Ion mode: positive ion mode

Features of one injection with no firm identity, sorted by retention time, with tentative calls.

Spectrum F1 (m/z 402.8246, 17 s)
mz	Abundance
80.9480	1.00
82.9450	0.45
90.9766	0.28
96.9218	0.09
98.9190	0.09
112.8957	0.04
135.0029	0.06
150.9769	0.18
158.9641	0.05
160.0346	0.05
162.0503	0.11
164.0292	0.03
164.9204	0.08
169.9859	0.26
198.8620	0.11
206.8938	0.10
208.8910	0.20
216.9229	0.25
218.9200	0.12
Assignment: Likely inorganic or metal-containing ion. Estimated probability 0.80.

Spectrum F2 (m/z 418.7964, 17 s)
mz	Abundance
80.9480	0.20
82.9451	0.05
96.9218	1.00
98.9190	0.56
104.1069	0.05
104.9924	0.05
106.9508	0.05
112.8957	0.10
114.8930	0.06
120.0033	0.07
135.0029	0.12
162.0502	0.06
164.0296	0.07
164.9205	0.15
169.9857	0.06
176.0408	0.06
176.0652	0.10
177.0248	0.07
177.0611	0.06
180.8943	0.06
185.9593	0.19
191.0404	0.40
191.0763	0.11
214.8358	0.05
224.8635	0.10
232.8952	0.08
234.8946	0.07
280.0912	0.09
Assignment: Likely inorganic or metal-containing ion. Estimated probability 0.80.

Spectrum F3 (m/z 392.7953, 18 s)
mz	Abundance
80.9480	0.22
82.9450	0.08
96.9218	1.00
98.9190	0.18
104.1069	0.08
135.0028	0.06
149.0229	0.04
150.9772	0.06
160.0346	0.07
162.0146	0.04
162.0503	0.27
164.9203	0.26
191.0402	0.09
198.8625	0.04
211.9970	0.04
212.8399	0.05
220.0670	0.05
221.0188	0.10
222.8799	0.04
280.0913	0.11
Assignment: Likely inorganic or metal-containing ion. A better scan would help confirm this. Estimated probability 0.78.

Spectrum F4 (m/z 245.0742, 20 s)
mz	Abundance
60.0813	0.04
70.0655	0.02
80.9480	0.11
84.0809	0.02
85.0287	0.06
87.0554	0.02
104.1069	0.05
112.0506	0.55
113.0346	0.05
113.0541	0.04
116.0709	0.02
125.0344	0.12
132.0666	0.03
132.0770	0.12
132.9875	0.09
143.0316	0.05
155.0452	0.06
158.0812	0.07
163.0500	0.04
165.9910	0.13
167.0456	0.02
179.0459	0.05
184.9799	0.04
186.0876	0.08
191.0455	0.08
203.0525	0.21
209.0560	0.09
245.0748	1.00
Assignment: Fragments: 203.0525 C6H12NaO6+, 132.9875 C2HN2O5+, 125.0344 C5H5N2O2+. Best ion formula, uncertain: C7H14N2NaO6+.

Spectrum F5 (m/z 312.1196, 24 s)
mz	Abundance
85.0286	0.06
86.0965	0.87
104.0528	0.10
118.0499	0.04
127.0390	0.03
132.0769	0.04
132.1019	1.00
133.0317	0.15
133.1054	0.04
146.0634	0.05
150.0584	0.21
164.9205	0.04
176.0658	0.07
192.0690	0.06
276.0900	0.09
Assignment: By mass alone: 132.1019 C6H14NO2+, 86.0965 C5H12N+, 85.0286 C4H5O2+. Formula: undetermined. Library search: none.

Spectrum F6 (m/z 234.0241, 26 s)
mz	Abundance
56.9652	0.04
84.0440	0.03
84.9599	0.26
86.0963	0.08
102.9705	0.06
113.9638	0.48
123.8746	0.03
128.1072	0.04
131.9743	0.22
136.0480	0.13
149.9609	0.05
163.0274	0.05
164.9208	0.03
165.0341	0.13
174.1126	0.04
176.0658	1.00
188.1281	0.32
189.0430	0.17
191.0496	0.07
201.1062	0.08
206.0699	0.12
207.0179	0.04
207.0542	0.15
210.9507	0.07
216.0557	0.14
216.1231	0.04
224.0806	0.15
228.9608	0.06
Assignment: Losses from the precursor: H3PO4 to 136.0480. Formula: undetermined. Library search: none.

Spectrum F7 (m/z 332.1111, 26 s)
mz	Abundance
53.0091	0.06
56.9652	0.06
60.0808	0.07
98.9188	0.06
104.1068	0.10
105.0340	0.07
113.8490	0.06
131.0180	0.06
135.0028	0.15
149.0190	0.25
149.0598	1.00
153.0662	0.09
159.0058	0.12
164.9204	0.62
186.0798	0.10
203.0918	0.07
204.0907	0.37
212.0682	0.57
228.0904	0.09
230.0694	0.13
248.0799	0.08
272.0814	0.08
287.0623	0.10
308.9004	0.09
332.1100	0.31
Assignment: By mass alone: 153.0662 C7H9N2O2+, 104.1068 C5H14NO+, 60.0808 C3H10N+. Formula: undetermined. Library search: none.

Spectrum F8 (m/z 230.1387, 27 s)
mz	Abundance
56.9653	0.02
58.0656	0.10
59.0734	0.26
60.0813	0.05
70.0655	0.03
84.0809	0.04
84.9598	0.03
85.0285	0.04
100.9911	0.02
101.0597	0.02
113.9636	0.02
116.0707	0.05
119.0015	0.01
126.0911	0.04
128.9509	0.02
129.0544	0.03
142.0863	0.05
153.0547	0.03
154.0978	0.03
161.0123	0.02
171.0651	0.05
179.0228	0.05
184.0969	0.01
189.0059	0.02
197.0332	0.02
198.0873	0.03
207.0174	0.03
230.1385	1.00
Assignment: Losses from the precursor: C3H9N to 171.0651, C6H10O4 to 84.0809. Ion formula C11H20NO4+; adduct and structure open. A better scan would help confirm this. Estimated probability 0.94.

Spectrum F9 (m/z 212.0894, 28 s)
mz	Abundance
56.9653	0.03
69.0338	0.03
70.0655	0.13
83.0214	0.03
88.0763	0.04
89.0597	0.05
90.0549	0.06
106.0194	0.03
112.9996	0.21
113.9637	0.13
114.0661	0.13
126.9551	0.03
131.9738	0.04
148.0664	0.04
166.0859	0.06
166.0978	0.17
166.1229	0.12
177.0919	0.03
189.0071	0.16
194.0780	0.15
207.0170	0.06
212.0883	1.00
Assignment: Losses from the precursor: H2O to 194.0780. Ion formula C8H15NNaO4+; adduct and structure open. Another ion of the same compound would help confirm this.

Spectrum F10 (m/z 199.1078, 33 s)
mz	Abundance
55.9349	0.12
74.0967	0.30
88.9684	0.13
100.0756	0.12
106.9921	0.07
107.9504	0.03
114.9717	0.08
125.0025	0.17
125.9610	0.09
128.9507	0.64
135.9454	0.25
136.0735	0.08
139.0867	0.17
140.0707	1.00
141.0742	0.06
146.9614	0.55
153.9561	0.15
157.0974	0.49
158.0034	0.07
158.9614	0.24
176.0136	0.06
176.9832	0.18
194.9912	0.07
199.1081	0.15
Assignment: Losses from the precursor: C2H2O to 157.0974, C2H4O2 to 139.0867. C9H15N2O3+; most likely C9H14N2O3 as [M+H]+. No structure assigned. Some main peaks are unassigned, so the spectrum may be mixed.

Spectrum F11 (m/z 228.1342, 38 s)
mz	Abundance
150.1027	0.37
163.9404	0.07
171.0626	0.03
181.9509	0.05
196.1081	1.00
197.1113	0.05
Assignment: Losses from the precursor: CH4O to 196.1081. C10H18N3O3+; most likely C10H17N3O3 as [M+H]+. No structure assigned. A better scan would help confirm this. Estimated probability 0.86.
Structure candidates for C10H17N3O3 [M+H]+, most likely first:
CCCC=CC(=O)NC(=N)N(C)CC(=O)O (in silico) (12%)
5-imino-4-methyl-1-oxa-4,6-diazacyclododecane-2,7-dione, CN1CC(=O)OCCCCCC(=O)NC1=N (4%)
something else (84%)

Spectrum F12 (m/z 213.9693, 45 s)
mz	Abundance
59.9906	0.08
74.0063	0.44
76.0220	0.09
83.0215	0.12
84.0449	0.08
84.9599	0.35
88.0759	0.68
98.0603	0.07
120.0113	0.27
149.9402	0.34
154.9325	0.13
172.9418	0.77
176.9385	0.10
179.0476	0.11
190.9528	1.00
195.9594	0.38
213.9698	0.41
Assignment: Likely inorganic or metal-containing ion. Estimated probability 0.80.

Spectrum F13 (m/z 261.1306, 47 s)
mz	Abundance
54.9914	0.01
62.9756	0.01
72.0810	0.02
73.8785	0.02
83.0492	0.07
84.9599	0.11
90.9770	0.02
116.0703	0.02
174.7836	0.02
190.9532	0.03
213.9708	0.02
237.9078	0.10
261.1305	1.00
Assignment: Ion formula C10H22NaO6+; adduct and structure open. Another ion of the same compound would help confirm this.

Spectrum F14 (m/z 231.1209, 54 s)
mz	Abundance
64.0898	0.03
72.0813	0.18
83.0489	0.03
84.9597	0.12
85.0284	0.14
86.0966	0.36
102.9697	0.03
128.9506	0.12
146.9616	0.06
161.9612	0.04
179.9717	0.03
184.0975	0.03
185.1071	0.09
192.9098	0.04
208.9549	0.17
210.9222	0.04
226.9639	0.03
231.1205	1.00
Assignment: By mass alone: 86.0966 C5H12N+, 85.0284 C4H5O2+, 83.0489 C5H7O+, 72.0813 C4H10N+. Often a marker: 86.0966 (leucine or isoleucine immonium); isomers are possible. Formula: undetermined. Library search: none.

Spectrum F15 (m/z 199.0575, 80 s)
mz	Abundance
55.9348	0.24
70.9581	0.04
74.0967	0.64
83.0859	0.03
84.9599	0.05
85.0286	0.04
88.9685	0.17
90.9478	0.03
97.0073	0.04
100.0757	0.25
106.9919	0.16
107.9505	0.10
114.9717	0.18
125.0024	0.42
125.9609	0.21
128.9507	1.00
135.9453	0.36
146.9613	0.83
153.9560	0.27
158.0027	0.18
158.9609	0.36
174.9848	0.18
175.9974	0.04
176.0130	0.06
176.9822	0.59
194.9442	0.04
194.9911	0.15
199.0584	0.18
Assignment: Formula: undetermined. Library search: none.

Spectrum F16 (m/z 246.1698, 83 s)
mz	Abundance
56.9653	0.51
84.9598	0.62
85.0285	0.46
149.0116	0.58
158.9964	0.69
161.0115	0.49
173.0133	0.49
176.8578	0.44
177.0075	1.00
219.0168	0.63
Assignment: Best ion formula, uncertain: C12H24NO4+. Some main peaks are unassigned, so the spectrum may be mixed.

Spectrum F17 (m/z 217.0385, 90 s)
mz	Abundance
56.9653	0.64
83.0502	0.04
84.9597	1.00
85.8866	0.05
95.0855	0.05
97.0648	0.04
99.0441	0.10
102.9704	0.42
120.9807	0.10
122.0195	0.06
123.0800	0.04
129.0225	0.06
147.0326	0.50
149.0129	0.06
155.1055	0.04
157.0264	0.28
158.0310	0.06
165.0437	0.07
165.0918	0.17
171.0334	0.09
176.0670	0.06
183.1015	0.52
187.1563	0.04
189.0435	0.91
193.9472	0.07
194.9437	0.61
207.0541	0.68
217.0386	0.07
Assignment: Losses from the precursor: CO to 189.0435. By mass alone: 99.0441 C5H7O2+. Formula: undetermined. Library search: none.

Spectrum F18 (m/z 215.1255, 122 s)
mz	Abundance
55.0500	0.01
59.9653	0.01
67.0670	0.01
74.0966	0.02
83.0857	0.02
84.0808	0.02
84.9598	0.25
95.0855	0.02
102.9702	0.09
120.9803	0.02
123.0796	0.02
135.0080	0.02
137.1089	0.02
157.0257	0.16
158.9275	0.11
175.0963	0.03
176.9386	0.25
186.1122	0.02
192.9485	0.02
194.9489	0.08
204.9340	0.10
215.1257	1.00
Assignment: Likely inorganic or metal-containing ion. A better scan would help confirm this. Estimated probability 0.78.

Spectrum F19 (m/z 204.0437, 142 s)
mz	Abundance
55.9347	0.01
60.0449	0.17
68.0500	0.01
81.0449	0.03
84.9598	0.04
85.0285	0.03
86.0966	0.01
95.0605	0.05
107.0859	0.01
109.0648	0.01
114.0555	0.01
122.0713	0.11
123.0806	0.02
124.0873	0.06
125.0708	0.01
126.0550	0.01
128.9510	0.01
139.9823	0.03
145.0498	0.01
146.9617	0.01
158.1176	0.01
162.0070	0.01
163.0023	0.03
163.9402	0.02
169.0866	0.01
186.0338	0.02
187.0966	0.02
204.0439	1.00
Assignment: Losses from the precursor: H2O to 186.0338, SO3 to 124.0873. Best ion formula, uncertain: C6H10N3O3S+. A better scan would help confirm this. Estimated probability 0.69.
